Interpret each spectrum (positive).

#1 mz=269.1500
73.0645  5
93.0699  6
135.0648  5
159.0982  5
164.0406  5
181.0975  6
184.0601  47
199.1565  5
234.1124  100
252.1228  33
Formula candidates: C13H21N2O4+, score 0.87. If right, neutral C13H20N2O4, [M+H]+. Under C13H21N2O4+: peaks explained: 252.1228 C13H18NO4+, 234.1124 C13H16NO3+, 184.0601 C8H10NO4+, 181.0975 C9H13N2O2+, 135.0648 C5H11O4+, 93.0699 C7H9+, 73.0645 C4H9O+. Losses from the precursor: NH3 to 252.1228, H2O + NH3 to 234.1124. Elutes at 165 s.

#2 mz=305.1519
56.0499  19 <C3H6N+>
61.0110  19 <C2H5S+>
69.0702  3
80.0545  1
86.0964  100 <C5H12N+>
89.0596  9 <C4H9O2+>
98.0600  39 <C5H8NO+>
102.0915  2
104.0528  89 <C4H10NS+>
129.8727  1
132.1018  96 <C6H14NO2+>
133.0857  5 <C6H13O3+>
136.0757  3
146.0632  72 <C6H12NOS+>
147.0662  2
160.0251  1
174.0583  20 <C7H12NO2S+>
288.9208  1
[M+H]+ of C13H24N2O4S; a weak lead is N-acetyl-methionyl-leucine, CSCCC(NC(C)=O)C(=O)NC(CC(C)C)C(=O)O or something close to it. Class: Carboxylic acids and derivatives. Estimated probability 0.51. Elutes at 181 s.
Chance of each structure for C13H24N2O4S [M+H]+: N-acetyl-methionyl-leucine, CSCCC(NC(C)=O)C(=O)NC(CC(C)C)C(=O)O: 0.42 | N-acetyl-methionyl-isoleucine, CCC(C)C(NC(=O)C(CCSC)NC(C)=O)C(=O)O: 0.10 | something else: 0.48

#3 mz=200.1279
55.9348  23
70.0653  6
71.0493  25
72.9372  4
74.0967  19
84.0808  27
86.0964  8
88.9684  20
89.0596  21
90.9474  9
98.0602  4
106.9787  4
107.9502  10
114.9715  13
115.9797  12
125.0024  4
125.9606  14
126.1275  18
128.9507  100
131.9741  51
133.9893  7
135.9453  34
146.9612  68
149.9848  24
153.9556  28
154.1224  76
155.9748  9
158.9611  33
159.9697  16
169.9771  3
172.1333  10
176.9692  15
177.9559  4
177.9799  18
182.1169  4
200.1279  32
Ion formula C10H18NO3+; adduct and structure open. Much of the strong signal is not assigned to this ion. Elutes at 185 s.

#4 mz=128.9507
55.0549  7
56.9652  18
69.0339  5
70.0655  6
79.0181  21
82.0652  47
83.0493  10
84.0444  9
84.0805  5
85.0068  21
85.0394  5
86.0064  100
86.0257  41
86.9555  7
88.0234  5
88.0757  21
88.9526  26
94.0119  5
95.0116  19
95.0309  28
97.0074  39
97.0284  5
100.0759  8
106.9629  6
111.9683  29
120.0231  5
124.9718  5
No confident match or formula. Elutes at 225 s.

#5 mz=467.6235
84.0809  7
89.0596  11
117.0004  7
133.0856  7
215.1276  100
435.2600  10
By mass alone: 133.0856 C6H13O3+, 89.0596 C4H9O2+, 84.0809 C5H10N+. Elutes at 236 s.

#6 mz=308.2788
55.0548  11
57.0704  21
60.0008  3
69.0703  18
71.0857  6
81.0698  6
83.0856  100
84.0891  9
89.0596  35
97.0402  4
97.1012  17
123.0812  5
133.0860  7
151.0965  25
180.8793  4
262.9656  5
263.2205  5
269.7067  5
By mass alone: 151.0965 C6H15O4+, 97.1012 C7H13+, 89.0596 C4H9O2+, 83.0856 C6H11+, 81.0698 C6H9+, 71.0857 C5H11+, 69.0703 C5H9+. Often a marker: 89.0596 (polyethylene glycol unit); isomers are possible. Elutes at 245 s.

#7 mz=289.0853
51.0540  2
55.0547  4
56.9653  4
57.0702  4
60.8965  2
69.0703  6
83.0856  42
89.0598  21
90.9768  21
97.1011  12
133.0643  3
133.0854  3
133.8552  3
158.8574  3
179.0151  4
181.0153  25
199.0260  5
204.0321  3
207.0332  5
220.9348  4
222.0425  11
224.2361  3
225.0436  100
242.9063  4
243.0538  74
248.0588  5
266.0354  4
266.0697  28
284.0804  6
Likely siloxane background ion. Estimated probability 0.95. Elutes at 249 s.

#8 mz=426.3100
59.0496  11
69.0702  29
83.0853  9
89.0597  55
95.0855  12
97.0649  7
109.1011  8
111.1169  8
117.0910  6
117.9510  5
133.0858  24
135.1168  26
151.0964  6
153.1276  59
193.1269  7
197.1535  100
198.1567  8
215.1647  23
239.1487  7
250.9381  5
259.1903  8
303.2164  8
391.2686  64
By mass alone: 153.1276 C10H17O+, 151.0964 C6H15O4+, 135.1168 C10H15+, 133.0858 C6H13O3+, 117.0910 C6H13O2+, 111.1169 C8H15+, 109.1011 C8H13+, 97.0649 C6H9O+, 95.0855 C7H11+, 89.0597 C4H9O2+, 83.0853 C6H11+, 69.0702 C5H9+, 59.0496 C3H7O+. Often a marker: 133.0858 (polyethylene glycol unit), 89.0597 (polyethylene glycol unit); isomers are possible. Elutes at 253 s.

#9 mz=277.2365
50.9793  3
55.0547  26 <C4H7+>
57.0703  18 <C4H9+>
69.0701  28 <C5H9+>
71.0858  25 <C5H11+>
83.0856  55 <C6H11+>
89.0599  21
95.0855  4
97.1012  100 <C7H13+>
107.0702  19 <C4H11O3+>
111.1166  17 <C8H15+>
213.9232  8
Best ion formula, uncertain: C15H33O4+. Estimated probability 0.51. Elutes at 268 s.

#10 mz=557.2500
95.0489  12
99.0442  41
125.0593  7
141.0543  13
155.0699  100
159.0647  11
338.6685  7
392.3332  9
Formula candidates: C32H38NaO7+, score 0.40; C29H37N2O9+, score 0.08. By mass alone: 155.0699 C8H11O3+, 141.0543 C7H9O3+, 125.0593 C7H9O2+, 99.0442 C5H7O2+, 95.0489 C6H7O+. Elutes at 283 s.

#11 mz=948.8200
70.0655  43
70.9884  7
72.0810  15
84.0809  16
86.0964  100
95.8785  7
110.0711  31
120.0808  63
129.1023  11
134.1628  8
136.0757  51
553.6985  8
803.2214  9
By mass alone: 136.0757 C8H10NO+, 129.1023 C6H13N2O+, 120.0808 C8H10N+, 110.0711 C5H8N3+, 86.0964 C5H12N+, 84.0809 C5H10N+, 72.0810 C4H10N+, 70.0655 C4H8N+. Often a marker: 136.0757 (tyrosine immonium), 120.0808 (phenylalanine immonium), 110.0711 (histidine immonium); isomers are possible. Elutes at 292 s.

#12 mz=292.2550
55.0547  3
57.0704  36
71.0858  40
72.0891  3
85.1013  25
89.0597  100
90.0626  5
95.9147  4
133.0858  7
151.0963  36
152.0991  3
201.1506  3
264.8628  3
By mass alone: 89.0597 C4H9O2+, 85.1013 C6H13+, 71.0858 C5H11+, 57.0704 C4H9+. Often a marker: 89.0597 (polyethylene glycol unit); isomers are possible. Elutes at 364 s.

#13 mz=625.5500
56.8946  5
67.8931  7
70.0653  37 <C4H8N+>
115.0866  100 <C5H11N2O+>
116.0708  10 <C5H10NO2+>
351.3001  15 <C21H39N2O2+>
369.3118  16 <C21H41N2O3+>
[M+H]+ of C37H72N2O5; a weak lead is CCCCCCCCCCCCCCCC(=O)OC(CCCCCCCCCCCCC)CC(=O)NC(CCCN)C(=O)O or something close to it. Class: Carboxylic acids and derivatives. Estimated probability 0.52. Elutes at 541 s.
Chance of each structure for C37H72N2O5 [M+H]+: CCCCCCCCCCCCCCCC(=O)OC(CCCCCCCCCCCCC)CC(=O)NC(CCCN)C(=O)O: 0.42 | CCCCCCCCCCCCCCCC(=O)OC(CCCCCCCC)CCCCCCC(=O)NC(CCCN)C(=O)O: 0.04 | something else: 0.54

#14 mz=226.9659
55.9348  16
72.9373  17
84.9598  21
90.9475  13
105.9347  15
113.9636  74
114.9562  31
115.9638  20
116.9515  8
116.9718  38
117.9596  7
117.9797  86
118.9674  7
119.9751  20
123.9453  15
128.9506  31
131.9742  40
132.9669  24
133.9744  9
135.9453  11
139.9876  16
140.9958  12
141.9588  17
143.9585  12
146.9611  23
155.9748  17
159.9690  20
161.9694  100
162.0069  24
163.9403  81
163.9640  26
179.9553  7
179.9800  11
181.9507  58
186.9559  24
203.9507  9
Likely inorganic or metal-containing ion. Estimated probability 0.80. Elutes at 731 s.

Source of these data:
Organism or sample type: Homo sapiens
MS platform: Q Exactive
Preparation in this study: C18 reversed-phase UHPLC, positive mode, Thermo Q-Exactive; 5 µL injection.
Run details: method: C18 reversed-phase, positive mode, Q Exactive; time: 10:00
Project: SEED - - part 1 Jan 2018
Repository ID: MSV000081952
